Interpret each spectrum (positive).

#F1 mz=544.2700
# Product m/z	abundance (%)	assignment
70.0654	51.51	C4H8N+
71.0533	4.68
72.0809	7.30	C4H10N+
77.0625	4.73
84.0809	56.98	C5H10N+
86.0968	31.25	C5H12N+
111.0383	5.50
126.0915	100.00	C7H12NO+
129.1024	12.87
130.0862	6.04	C6H12NO2+
147.1129	8.02
169.1341	7.18
323.1474	6.45
Result: Best ion formula, uncertain: C26H43NO9P+. The call may need more than this one scan. Estimated probability 0.52. Eluted at 38 s.

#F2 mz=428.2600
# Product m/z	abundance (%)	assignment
56.0499	4.55	C3H6N+
69.0933	4.76
70.0656	85.50	C4H8N+
72.0812	53.96	C4H10N+
84.0447	6.20	C4H6NO+
84.0809	40.41	C5H10N+
86.0966	35.25	C5H12N+
110.0718	39.62	C5H8N3+
112.0871	13.38	C5H10N3+
116.0709	12.59	C5H10NO2+
120.0812	5.61	C8H10N+
129.0667	5.80	C5H9N2O2+
129.1023	43.51	C6H13N2O+
130.0873	8.23	C6H12NO2+
136.0608	5.05	C4H10NO4+
136.0766	6.09	C8H10NO+
146.0627	6.19
147.1129	10.11	C6H15N2O2+
169.0976	6.54	C8H13N2O2+
244.1645	13.55
331.2093	12.83	C13H27N6O4+ (C5H7NO lost)
428.2617	100.00	C18H34N7O5+ precursor
Result: Ion C18H34N7O5+, likely [M+H]+ of C18H33N7O5; structure open. Estimated probability 0.79. Eluted at 38 s.
Candidates for C18H33N7O5 [M+H]+, with the chance of each: CC(C)C(N)C(=O)NCC(=O)NC(CCCNC(=N)N)C(=O)N1CCCC1C(=O)O (in silico) 10%; not listed 90%

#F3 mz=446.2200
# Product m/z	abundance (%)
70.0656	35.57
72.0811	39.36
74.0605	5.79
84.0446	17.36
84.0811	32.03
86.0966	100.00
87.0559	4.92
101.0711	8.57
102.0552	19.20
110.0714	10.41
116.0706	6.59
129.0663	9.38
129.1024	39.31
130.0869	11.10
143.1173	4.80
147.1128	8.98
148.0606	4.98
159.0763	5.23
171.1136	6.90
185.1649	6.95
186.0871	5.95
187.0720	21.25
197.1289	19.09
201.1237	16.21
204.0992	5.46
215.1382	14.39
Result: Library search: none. No confident formula. Low-mass fragments fit 171.1136 C8H15N2O2+, 159.0763 C6H11N2O3+, 147.1128 C6H15N2O2+, 130.0869 C6H12NO2+, 129.1024 C6H13N2O+, 129.0663 C5H9N2O2+, 116.0706 C5H10NO2+, 110.0714 C5H8N3+, 102.0552 C4H8NO2+, 101.0711 C4H9N2O+, 86.0966 C5H12N+, 84.0811 C5H10N+, 84.0446 C4H6NO+, 74.0605 C3H8NO+, 72.0811 C4H10N+, 70.0656 C4H8N+. Commonly read as 86.0966 (leucine or isoleucine immonium), 84.0811 (lysine or pipecolate immonium), 84.0446 (glutamate or glutamine fragment), though other structures fit. Eluted at 39 s.

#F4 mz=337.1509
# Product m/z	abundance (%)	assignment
70.0656	35.13	C4H8N+
72.0811	24.90	C4H10N+
74.0602	7.30	C3H8NO+
84.0446	18.10	C4H6NO+
84.0811	32.32	C5H10N+
86.0966	100.00	C5H12N+
110.0714	13.66	C5H8N3+
120.0810	85.50	C8H10N+
127.0870	6.41	C6H11N2O+
129.1023	24.83	C6H13N2O+
130.0864	14.95	C6H12NO2+
133.0611	10.68	C4H9N2O3+
147.1129	14.62	C6H15N2O2+
177.1025	85.74	C10H13N2O+
183.1140	4.03	C9H15N2O2+
205.0977	18.35	C11H13N2O2+
Result: [M+H]+ of C15H20N4O5; a weak lead is NCC(=O)NC(Cc1ccccc1)C(=O)NCC(=O)NCC(=O)O or something close to it. Likely class: Polypeptides. Estimated probability 0.51. Eluted at 41 s.
Candidates for C15H20N4O5 [M+H]+, with the chance of each: NCC(=O)NC(Cc1ccccc1)C(=O)NCC(=O)NCC(=O)O 51%; not listed 49%

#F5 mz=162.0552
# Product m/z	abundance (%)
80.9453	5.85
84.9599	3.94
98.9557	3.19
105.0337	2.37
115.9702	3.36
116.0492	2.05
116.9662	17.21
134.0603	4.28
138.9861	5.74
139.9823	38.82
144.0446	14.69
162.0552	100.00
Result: Ion C9H8NO2+, likely [M+H]+ of C9H7NO2; structure open. Eluted at 42 s.

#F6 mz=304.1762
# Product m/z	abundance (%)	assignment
70.0655	17.99	C4H8N+
72.0811	11.47	C4H10N+
84.0809	14.51	C5H10N+
86.0966	21.94	C5H12N+
98.0603	10.22	C5H8NO+
110.0717	6.61	C5H8N3+
116.0707	4.90	C5H10NO2+
120.0809	5.74	C8H10N+
129.1024	16.74	C6H13N2O+
130.0864	6.29	C6H12NO2+
136.0762	5.09	C8H10NO+
147.1133	7.78	C6H15N2O2+
159.1132	12.15	C7H15N2O2+
175.0870	5.66	C10H11N2O+
175.1196	6.99	C6H15N4O2+
200.1071	5.10	C13H14NO+
217.1340	27.42	C13H17N2O+ (C2H5N3O lost)
244.1449	5.02	C14H18N3O+ (CH4N2O lost)
245.1287	100.00	C14H17N2O2+ (CH5N3 lost)
246.1313	6.82
287.1511	12.87	C15H19N4O2+ (NH3 lost)
304.1772	86.43	C15H22N5O2+ precursor
Result: [M+H]+ of C15H21N5O2; probably N=C(N)NCCCC1NC(=O)C(Cc2ccccc2)NC1=O or a near isomer. Likely class: Carboxylic acids and derivatives. Estimated probability 0.73. Eluted at 42 s.
Candidates for C15H21N5O2 [M+H]+, with the chance of each: N=C(N)NCCCC1NC(=O)C(Cc2ccccc2)NC1=O 73%; not listed 27%

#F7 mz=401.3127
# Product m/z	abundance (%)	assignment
60.0812	6.68	C3H10N+
70.0656	9.44	C4H8N+
72.0811	12.02	C4H10N+
84.0810	100.00	C5H10N+
85.0651	4.48	C5H9O+
86.0967	8.54	C5H12N+
102.0915	5.09	C5H12NO+
129.1025	5.15	C6H13N2O+
183.1495	25.15	C10H19N2O+
211.1449	12.55	C11H19N2O2+
342.2401	7.39	C17H32N3O4+ (C3H9N lost)
401.3127	29.44	C20H41N4O4+ precursor
Result: Best ion formula, uncertain: C20H41N4O4+. Estimated probability 0.74. Eluted at 44 s.

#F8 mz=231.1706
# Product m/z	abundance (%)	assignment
55.0548	4.71	C4H7+
60.0813	6.38	C3H10N+
70.0656	4.36	C4H8N+
72.0812	84.23	C4H10N+
85.0287	56.05	C4H5O2+
86.0967	100.00	C5H12N+
132.1021	5.69	C6H14NO2+ (C5H9NO lost)
173.0812	8.68
185.1651	4.54	C10H21N2O+ (CH2O2 lost)
231.1707	6.18	C11H23N2O3+ precursor
Result: [M+H]+ of C11H22N2O3; a weak lead is ValylIsoleucine, CCC(C)C(NC(=O)C(N)C(C)C)C(=O)O or something close to it. Likely class: Carboxylic acids and derivatives. Estimated probability 0.52. Eluted at 44 s.

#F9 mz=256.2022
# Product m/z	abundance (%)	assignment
58.0657	7.43	C3H8N+
70.0655	6.13	C4H8N+
72.0811	4.17	C4H10N+
84.0810	100.00	C5H10N+
86.0965	7.82	C5H12N+
110.0714	4.31	C5H8N3+
112.1124	4.10	C7H14N+
129.1388	31.45	C7H17N2+
138.1277	14.70	C9H16N+
140.0684	6.87
167.1544	13.06	C10H19N2+ (C3H7NO2 lost)
183.1496	52.29	C10H19N2O+ (C3H7NO lost)
228.2074	44.31	C12H26N3O+ (CO lost)
256.2026	13.55	C13H26N3O2+ precursor
Result: Best ion formula, uncertain: C13H26N3O2+. Estimated probability 0.71. Eluted at 45 s.

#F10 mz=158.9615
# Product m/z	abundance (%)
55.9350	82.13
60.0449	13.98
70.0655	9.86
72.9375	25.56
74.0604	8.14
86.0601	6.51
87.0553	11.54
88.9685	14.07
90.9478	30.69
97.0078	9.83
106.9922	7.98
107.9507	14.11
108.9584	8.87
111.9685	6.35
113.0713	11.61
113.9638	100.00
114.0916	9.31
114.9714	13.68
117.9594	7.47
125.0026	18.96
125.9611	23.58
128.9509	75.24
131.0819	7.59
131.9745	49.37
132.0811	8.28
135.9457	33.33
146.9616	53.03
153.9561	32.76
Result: Likely inorganic or metal-containing ion. Estimated probability 0.80. Eluted at 47 s.

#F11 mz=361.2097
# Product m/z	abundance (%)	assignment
56.0500	5.26	C3H6N+
70.0656	26.83	C4H8N+
72.0812	40.28	C4H10N+
74.0604	17.53	C3H8NO+
83.0604	5.57	C4H7N2+
84.0447	18.25	C4H6NO+
84.0810	34.77	C5H10N+
86.0967	100.00	C5H12N+
87.0999	5.46
101.0710	8.53	C4H9N2O+
110.0715	6.82	C5H8N3+
129.0661	4.52	C5H9N2O2+
129.1024	27.54	C6H13N2O+
130.0867	32.62	C6H12NO2+
132.1020	20.58	C6H14NO2+
136.0761	4.35	C8H10NO+
140.0710	13.73	C7H10NO2+
147.1132	27.54	C6H15N2O2+
148.0605	5.53	C5H10NO4+
173.1288	6.00	C8H17N2O2+
175.1189	4.83	C6H15N4O2+
184.1085	15.70	C8H14N3O2+
185.1653	24.18	C10H21N2O+
187.1441	20.08	C9H19N2O2+
202.1196	4.08	C8H16N3O3+
212.1032	5.16	C9H14N3O3+
230.1135	5.61	C9H16N3O4+
343.1983	8.20	C15H27N4O5+ (H2O lost)
Result: [M+H]+ of C15H28N4O6; a weak lead is Gln-Thr-Leu, CC(C)CC(NC(=O)C(NC(=O)C(N)CCC(N)=O)C(C)O)C(=O)O or something close to it. Estimated probability 0.51. Eluted at 48 s.
Candidates for C15H28N4O6 [M+H]+, with the chance of each: Gln-Thr-Leu, CC(C)CC(NC(=O)C(NC(=O)C(N)CCC(N)=O)C(C)O)C(=O)O 30%; Gln-Thr-Ile, CCC(C)C(NC(=O)C(NC(=O)C(N)CCC(N)=O)C(C)O)C(=O)O 11%; not listed 59%

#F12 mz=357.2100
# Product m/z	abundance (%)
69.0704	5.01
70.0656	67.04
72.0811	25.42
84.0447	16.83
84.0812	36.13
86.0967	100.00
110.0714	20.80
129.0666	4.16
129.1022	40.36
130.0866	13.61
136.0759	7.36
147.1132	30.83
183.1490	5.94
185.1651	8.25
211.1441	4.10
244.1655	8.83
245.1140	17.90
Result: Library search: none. No confident formula. Low-mass fragments fit 147.1132 C6H15N2O2+, 136.0759 C8H10NO+, 130.0866 C6H12NO2+, 129.1022 C6H13N2O+, 110.0714 C5H8N3+, 86.0967 C5H12N+, 84.0812 C5H10N+, 84.0447 C4H6NO+, 72.0811 C4H10N+, 70.0656 C4H8N+, 69.0704 C5H9+. Commonly read as 110.0714 (histidine immonium), 86.0967 (leucine or isoleucine immonium), 84.0812 (lysine or pipecolate immonium), though other structures fit. Eluted at 49 s.

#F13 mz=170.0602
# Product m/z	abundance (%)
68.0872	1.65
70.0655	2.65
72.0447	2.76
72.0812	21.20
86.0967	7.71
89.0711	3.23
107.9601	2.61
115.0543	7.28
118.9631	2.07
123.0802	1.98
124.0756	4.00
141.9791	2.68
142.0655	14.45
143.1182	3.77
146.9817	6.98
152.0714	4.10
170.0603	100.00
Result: The ion is C11H8NO+. Eluted at 49 s.

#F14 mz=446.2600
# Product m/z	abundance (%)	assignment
70.0655	36.38	C4H8N+
72.0811	100.00	C4H10N+
84.0445	9.00	C4H6NO+
84.0810	18.60	C5H10N+
86.0967	78.42	C5H12N+
101.0709	29.30	C4H9N2O+
102.0548	8.99	C4H8NO2+
129.0662	9.33	C5H9N2O2+
129.1022	42.26	C6H13N2O+
129.9322	7.58
147.1138	9.32	C6H15N2O2+
159.9050	7.25
173.1279	10.50	C8H17N2O2+
201.1239	7.93	C9H17N2O3+
235.0884	7.45
243.1095	10.00	C9H15N4O4+
333.8894	7.45
353.2335	8.12
441.0493	10.06
Result: Ion C19H36N5O7+, likely [M+H]+ of C19H35N5O7; structure open. A better scan would help confirm this. Estimated probability 0.84. Eluted at 52 s.
Candidates for C19H35N5O7 [M+H]+, with the chance of each: CC(C)CC(NC(=O)C(CO)NC(=O)C(CCC(N)=O)NC(=O)C(N)C(C)C)C(=O)O (in silico) 8%; CCC(C)C(NC(=O)C(CO)NC(=O)C(CCC(N)=O)NC(=O)C(N)C(C)C)C(=O)O (in silico) 4%; not listed 88%

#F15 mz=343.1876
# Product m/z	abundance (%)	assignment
70.0655	20.17	C4H8N+
72.0810	8.11	C4H10N+
84.0807	9.91	C5H10N+
86.0967	15.44	C5H12N+
110.0712	10.31	C5H8N3+
129.1023	6.87	C6H13N2O+
130.0652	26.22	C9H8N+
132.0809	7.15	C9H10N+
153.0660	22.02	C7H9N2O2+
155.0818	28.61	C7H11N2O2+
170.0602	9.66	C11H8NO+
197.1024	2.93
283.1556	4.19	C16H19N4O+ (CH4N2O lost)
284.1395	63.33	C16H18N3O2+ (CH5N3 lost)
326.1617	14.38	C17H20N5O2+ (NH3 lost)
343.1884	100.00	C17H23N6O2+ precursor
Result: [M+H]+ of C17H22N6O2; a weak lead is NC(N)=NCCCC1NC(=O)C(Cc2c[nH]c3ccccc23)NC1=O or something close to it. Likely class: Indoles and derivatives. Estimated probability 0.54. Eluted at 52 s.
Candidates for C17H22N6O2 [M+H]+, with the chance of each: NC(N)=NCCCC1NC(=O)C(Cc2c[nH]c3ccccc23)NC1=O 54%; not listed 46%

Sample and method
Organism: Mus musculus
MS platform: Q Exactive
Method: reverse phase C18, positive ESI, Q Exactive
Extract: methanol-water (1:1)
Title: ABX 3D Mouse Plates 1-16
Keywords: 3DMouse
Repository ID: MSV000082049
